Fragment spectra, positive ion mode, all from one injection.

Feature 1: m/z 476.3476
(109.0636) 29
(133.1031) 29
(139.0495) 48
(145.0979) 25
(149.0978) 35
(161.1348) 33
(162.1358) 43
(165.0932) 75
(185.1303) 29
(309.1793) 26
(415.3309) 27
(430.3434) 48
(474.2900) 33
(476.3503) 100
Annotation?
Best ion formula, uncertain: C27H46N3O4+. A better scan would help confirm this. Observed at 8.1 min.
Annotated peaks: 476.3503 = C27H46N3O4+ (precursor) | 430.3434 = C26H44N3O2+ | 415.3309 = C26H43N2O2+ | 309.1793 = C16H25N2O4+ | 145.0979 = C6H13N2O2+ | 139.0495 = C6H7N2O2+ | 109.0636 = C7H9O+

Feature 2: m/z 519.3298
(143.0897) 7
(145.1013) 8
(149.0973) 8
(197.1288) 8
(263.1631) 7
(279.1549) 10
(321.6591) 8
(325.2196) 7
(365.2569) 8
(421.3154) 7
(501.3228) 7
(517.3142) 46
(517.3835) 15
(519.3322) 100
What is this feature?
By mass alone: 145.1013 C11H13+. Formula: undetermined. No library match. Observed at 8.1 min.

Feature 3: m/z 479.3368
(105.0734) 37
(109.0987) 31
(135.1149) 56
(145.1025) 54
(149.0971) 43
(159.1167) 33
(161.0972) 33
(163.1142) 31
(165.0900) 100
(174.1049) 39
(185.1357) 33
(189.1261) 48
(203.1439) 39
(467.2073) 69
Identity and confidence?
Best ion formula, uncertain: C28H47O6+. A better scan would help confirm this. Observed at 8.1 min.
Annotated peaks: 203.1439 = C14H19O+ | 189.1261 = C13H17O+ | 165.0900 = C10H13O2+ | 161.0972 = C11H13O+ | 159.1167 = C12H15+ | 149.0971 = C10H13O+

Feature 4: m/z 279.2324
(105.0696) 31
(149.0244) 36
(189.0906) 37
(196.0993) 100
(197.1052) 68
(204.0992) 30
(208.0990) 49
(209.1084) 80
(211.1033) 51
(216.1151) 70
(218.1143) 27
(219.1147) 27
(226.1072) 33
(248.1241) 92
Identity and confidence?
Best ion formula, uncertain: C18H31O2+. Much of the strong signal is not assigned to this ion. Observed at 8.1 min.

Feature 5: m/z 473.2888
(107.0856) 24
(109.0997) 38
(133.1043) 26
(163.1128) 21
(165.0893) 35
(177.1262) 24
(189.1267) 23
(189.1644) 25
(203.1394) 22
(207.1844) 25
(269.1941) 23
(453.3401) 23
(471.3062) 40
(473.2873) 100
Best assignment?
Best ion formula, uncertain: C26H42NaO6+. A better scan would help confirm this. Observed at 8.2 min.

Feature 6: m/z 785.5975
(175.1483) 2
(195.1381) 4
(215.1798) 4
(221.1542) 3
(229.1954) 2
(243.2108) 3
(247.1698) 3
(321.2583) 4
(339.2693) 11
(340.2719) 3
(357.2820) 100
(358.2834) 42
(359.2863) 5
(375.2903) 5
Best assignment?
Composition C48H81O8+; not identified further. Observed at 8.3 min.

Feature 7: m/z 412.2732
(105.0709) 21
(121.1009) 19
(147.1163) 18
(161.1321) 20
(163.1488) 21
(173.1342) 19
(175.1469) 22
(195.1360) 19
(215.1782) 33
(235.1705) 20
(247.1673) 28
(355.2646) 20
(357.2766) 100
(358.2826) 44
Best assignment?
By mass alone: 163.1488 C12H19+, 161.1321 C12H17+, 121.1009 C9H13+. Formula: undetermined. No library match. Observed at 8.4 min.

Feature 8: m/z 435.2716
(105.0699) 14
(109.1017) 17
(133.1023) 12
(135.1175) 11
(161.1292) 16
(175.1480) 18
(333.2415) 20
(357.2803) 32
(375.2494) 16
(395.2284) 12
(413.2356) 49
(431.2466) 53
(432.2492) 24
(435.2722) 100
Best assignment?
Precursor loses C2H4O2 to 375.2494. By mass alone: 135.1175 C10H15+, 109.1017 C8H13+, 105.0699 C8H9+. Formula: undetermined. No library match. Observed at 8.4 min.

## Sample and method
Organisms in the study include: Homo sapiens, Rattus norvegicus
Acquired on: maXis
Preparation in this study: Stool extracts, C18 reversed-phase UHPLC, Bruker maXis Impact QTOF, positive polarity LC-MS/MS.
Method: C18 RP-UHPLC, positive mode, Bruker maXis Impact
Material: stool
Study: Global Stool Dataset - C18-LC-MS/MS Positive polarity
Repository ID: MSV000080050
